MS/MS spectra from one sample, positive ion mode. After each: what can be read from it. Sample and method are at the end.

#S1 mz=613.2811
81.070(96) [C6H9+], 86.096(78) [C5H12N+], 95.085(134) [C7H11+], 105.070(110) [C8H9+], 107.086(116) [C8H11+], 109.101(78) [C8H13+], 110.071(71), 119.085(97) [C9H11+], 126.022(613) [C2H8NO3S+], 131.085(75) [C10H11+], 145.101(90) [C11H13+], 157.101(119) [C12H13+], 159.117(120) [C12H15+], 185.132(86) [C14H17+], 199.148(112) [C15H19+], 208.064(109) [C7H14NO4S+], 209.132(185), 211.147(80) [C16H19+], 213.164(118) [C16H21+], 227.142(153) [C16H19O+], 227.178(66), 241.195(72) [C18H25+], 319.241(177), 337.251(328), 462.266(999), 480.277(461), 498.288(386), 516.298(138) [C26H46NO7S+ loss of H3NO3S]
Assignment: The ion is C26H49N2O10S2+. Class: Steroids and steroid derivatives. Observed at 4.9 min.

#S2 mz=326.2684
55.054(245) [C4H7+], 56.050(71) [C3H6N+], 57.070(113) [C4H9+], 59.049(84) [C3H7O+], 60.045(139) [C2H6NO+], 67.054(189) [C5H7+], 69.070(215) [C5H9+], 79.054(135) [C6H7+], 80.049(115) [C5H6N+], 81.070(266) [C6H9+], 82.065(769) [C5H8N+], 83.085(155) [C6H11+], 93.070(176) [C7H9+], 94.065(164) [C6H8N+], 95.049(74) [C6H7O+], 95.085(152) [C7H11+], 97.101(184) [C7H13+], 105.070(120) [C8H9+], 107.085(116) [C8H11+], 110.060(106) [C6H8NO+], 112.075(152) [C6H10NO+], 119.085(94) [C9H11+], 131.085(68) [C10H11+ loss of C9H25NO3], 181.158(82) [C12H21O+ loss of C7H15NO2], 278.247(70) [C18H32NO+ loss of CH4O2], 290.247(155) [C19H32NO+ loss of 2 H2O], 308.258(999) [C19H34NO2+ loss of H2O], 326.268(156) [C19H36NO3+ (precursor)]
Assignment: A weak lead: SPB 19:3;O3, C19H35NO3, [M+H]+. Observed at 4.9 min.

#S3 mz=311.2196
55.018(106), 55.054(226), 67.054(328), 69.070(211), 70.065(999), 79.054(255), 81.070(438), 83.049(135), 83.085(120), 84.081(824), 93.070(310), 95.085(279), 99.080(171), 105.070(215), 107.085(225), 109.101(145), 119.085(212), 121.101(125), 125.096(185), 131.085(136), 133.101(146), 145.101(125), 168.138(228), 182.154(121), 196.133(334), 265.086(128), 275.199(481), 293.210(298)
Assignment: Precursor loses H2O to 293.210, 2 H2O to 275.199. Fragments with one fitting formula: 125.096 C8H13O+, 121.101 C9H13+, 119.085 C9H11+, 109.101 C8H13+, 107.085 C8H11+, 105.070 C8H9+, 99.080 C6H11O+, 95.085 C7H11+, 93.070 C7H9+, 84.081 C5H10N+, 83.085 C6H11+, 83.049 C5H7O+, 81.070 C6H9+, 79.054 C6H7+, 70.065 C4H8N+, 69.070 C5H9+, 67.054 C5H7+, 55.054 C4H7+, 55.018 C3H3O+. No formula scored well. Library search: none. Observed at 5.0 min.

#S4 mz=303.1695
67.054(40) [C5H7+], 81.070(42) [C6H9+], 93.070(42) [C7H9+], 95.049(88) [C6H7O+], 96.081(70) [C6H10N+], 120.081(94) [C8H10N+ loss of C9H13NO3], 121.088(65), 124.076(323) [C7H10NO+ loss of C10H13NO2], 138.091(130) [C8H12NO+ loss of C9H11NO2], 180.102(999) [C10H14NO2+ loss of C7H9NO], 201.139(43) [C13H17N2+ loss of C4H6O3], 229.133(179) [C14H17N2O+ loss of C3H6O2], 243.112(58) [C14H15N2O2+ loss of C3H8O], 257.128(527) [C15H17N2O2+ loss of C2H6O], 285.123(258), 303.169(87) [C17H23N2O3+ (precursor)]
Assignment: Tentative composition C17H23N2O3+. Possibly formed in the source. Observed at 4.8 min.

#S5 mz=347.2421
55.054(229) [C4H7+], 57.034(258) [C3H5O+], 60.044(619), 67.054(499) [C5H7+], 69.033(377) [C4H5O+], 69.070(250) [C5H9+], 71.049(393) [C4H7O+], 79.054(471) [C6H7+], 81.070(769) [C6H9+], 93.070(416) [C7H9+], 95.049(200) [C6H7O+], 95.085(583) [C7H11+], 97.065(250) [C6H9O+], 99.080(328) [C6H11O+], 105.070(371) [C8H9+], 107.085(329) [C8H11+], 109.065(391) [C7H9O+], 109.101(236) [C8H13+], 119.086(304) [C9H11+], 121.101(200) [C9H13+], 123.080(406) [C8H11O+], 127.076(272) [C7H11O2+], 131.085(207) [C10H11+], 133.101(252) [C10H13+], 145.101(250) [C11H13+], 275.199(684) [C18H27O2+ loss of H8O4], 293.210(999) [C18H29O3+ loss of 3 H2O], 311.222(247) [C18H31O4+ loss of 2 H2O]
Assignment: A weak lead: FA 18:1;O4, C18H34O6, [M+H]+. Observed at 4.8 min.

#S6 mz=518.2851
60.081(64) [C3H10N+], 69.070(74) [C5H9+], 70.065(41) [C4H8N+], 79.054(47) [C6H7+], 83.060(47), 84.081(57) [C5H10N+], 86.096(430) [C5H12N+], 93.045(43), 93.070(54) [C7H9+], 95.060(52), 95.085(50) [C7H11+], 104.107(243) [C5H14NO+], 107.085(50) [C8H11+], 110.071(580), 125.000(266), 126.022(64), 156.077(150), 184.073(999), 518.283(494) [C23H46NNaO8P+ (precursor)]
Assignment: Tentative composition C23H46NNaO8P+. Class: Glycerophospholipids. Another ion of the same compound would help confirm this. Observed at 4.9 min.

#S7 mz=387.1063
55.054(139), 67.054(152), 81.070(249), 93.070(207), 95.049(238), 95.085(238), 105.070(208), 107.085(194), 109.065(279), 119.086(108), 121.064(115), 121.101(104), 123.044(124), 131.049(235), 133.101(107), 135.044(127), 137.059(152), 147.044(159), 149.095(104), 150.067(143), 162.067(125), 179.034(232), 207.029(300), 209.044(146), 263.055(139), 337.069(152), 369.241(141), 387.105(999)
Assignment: Fragments with one fitting formula: 133.101 C10H13+, 123.044 C7H7O2+, 121.101 C9H13+, 119.086 C9H11+, 109.065 C7H9O+, 107.085 C8H11+, 105.070 C8H9+, 95.085 C7H11+, 95.049 C6H7O+, 93.070 C7H9+, 81.070 C6H9+, 67.054 C5H7+, 55.054 C4H7+. No formula scored well. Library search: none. Observed at 4.9 min.

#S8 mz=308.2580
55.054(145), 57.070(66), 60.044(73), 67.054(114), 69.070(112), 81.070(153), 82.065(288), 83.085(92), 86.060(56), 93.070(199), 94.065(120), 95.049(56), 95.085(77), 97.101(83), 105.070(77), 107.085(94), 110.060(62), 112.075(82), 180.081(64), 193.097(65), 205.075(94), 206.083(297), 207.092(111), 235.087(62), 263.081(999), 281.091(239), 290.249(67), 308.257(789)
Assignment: The ion is C19H34NO2+. This scan alone may not settle the call. Observed at 5.0 min.

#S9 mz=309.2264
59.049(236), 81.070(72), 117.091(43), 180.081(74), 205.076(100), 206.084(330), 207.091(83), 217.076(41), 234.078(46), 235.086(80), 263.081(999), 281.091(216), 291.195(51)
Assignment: Tentative composition C15H33O6+. Some main peaks are unassigned, so the spectrum may be mixed. Observed at 5.0 min.

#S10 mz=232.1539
83.085(75) [C6H11+ loss of C5H11NO4], 88.039(392) [C3H6NO2+ loss of C8H16O2], 89.060(374) [C4H9O2+ loss of C7H13NO2], 91.054(56) [C7H7+ loss of C4H15NO4], 107.070(704) [C4H11O3+ loss of C7H11NO], 144.045(55), 146.060(58), 170.117(267) [C9H16NO2+ loss of C2H6O2], 172.039(275), 186.091(79), 200.035(43), 204.102(107), 218.044(999)
Assignment: The ion is C11H22NO4+. Observed at 4.9 min.

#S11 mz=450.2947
55.054(61) [C4H7+], 67.054(41) [C5H7+], 81.070(58) [C6H9+], 83.060(126) [C4H7N2+], 93.045(67) [C5H5N2+], 95.060(134) [C5H7N2+], 110.071(941) [C5H8N3+], 112.087(46) [C5H10N3+], 156.077(167) [C6H10N3O2+], 404.290(121) [C23H38N3O3+ loss of CH2O2], 450.295(999) [C24H40N3O5+ (precursor)]
Assignment: Ion C24H40N3O5+, likely [M+H]+ of C24H39N3O5; structure open. Observed at 4.8 min.

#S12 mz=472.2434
108.044(58) [C6H6NO+], 120.081(48) [C8H10N+], 124.076(109) [C7H10NO+], 138.091(69) [C8H12NO+], 168.065(61) [C8H10NO3+], 180.102(999) [C10H14NO2+], 303.170(223) [C17H23N2O3+ loss of C8H11NO3], 347.159(274) [C18H23N2O5+ loss of C7H11NO], 472.243(73) [C25H34N3O6+ (precursor)]
Assignment: Tentative composition C25H34N3O6+. Another ion of the same compound would help confirm this. Observed at 4.9 min.

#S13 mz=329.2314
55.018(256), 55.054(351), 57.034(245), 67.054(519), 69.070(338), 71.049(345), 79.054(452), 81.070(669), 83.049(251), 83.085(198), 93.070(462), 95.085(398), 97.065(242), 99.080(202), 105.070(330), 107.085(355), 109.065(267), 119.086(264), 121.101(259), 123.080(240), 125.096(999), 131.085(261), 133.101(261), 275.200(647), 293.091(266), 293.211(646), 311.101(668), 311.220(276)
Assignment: Precursor loses H2O to 311.220, 2 H2O to 293.211, 3 H2O to 275.200. Fragments with one fitting formula: 133.101 C10H13+, 131.085 C10H11+, 125.096 C8H13O+, 123.080 C8H11O+, 121.101 C9H13+, 119.086 C9H11+, 109.065 C7H9O+, 107.085 C8H11+, 105.070 C8H9+, 99.080 C6H11O+, 97.065 C6H9O+, 95.085 C7H11+, 93.070 C7H9+, 83.085 C6H11+, 83.049 C5H7O+, 81.070 C6H9+, 79.054 C6H7+, 71.049 C4H7O+, 69.070 C5H9+, 67.054 C5H7+, 57.034 C3H5O+, 55.054 C4H7+, 55.018 C3H3O+. No formula scored well. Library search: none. Observed at 4.8 min.

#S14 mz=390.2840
55.054(61) [C4H7+], 58.065(134) [C3H8N+], 67.054(67) [C5H7+], 69.070(52) [C5H9+], 70.065(41) [C4H8N+], 79.054(57) [C6H7+], 81.070(104) [C6H9+], 86.060(506) [C4H8NO+], 91.054(47) [C7H7+], 93.070(103) [C7H9+], 95.086(74) [C7H11+], 104.070(999) [C4H10NO2+], 107.085(81) [C8H11+], 119.086(46) [C9H11+], 123.080(86) [C8H11O+], 131.085(42) [C10H11+], 133.101(44) [C10H13+], 145.101(44) [C11H13+], 204.159(113) [C10H22NO3+ loss of C10H18O3], 273.184(48) [C18H25O2+ loss of C2H15NO4], 276.181(63) [C13H26NO5+ loss of C7H14O], 291.195(241) [C18H27O3+ loss of C2H13NO3], 309.206(73) [C18H29O4+ loss of C2H11NO2], 327.216(102) [C18H31O5+ loss of C2H9NO], 390.283(340) [C20H40NO6+ (precursor)]
Assignment: Tentative composition C20H40NO6+. This scan alone may not settle the call. Observed at 4.9 min.

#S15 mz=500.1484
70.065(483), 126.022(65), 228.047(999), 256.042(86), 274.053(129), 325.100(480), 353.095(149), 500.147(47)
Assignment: Fragments with one fitting formula: 70.065 C4H8N+. Ranked ion formulas (unconfirmed): C24H26N3O7S+ (100% of fragment height). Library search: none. Observed at 4.9 min.

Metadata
Sample origin: Mus musculus
Mass spectrometer: Q Exactive
Material: feces
Extract: 70% methanol
Genotype: heterozygous Baat knockout
Project: BAAT knockout mouse metabolome
Tags: Mouse, bile acid, BAAT
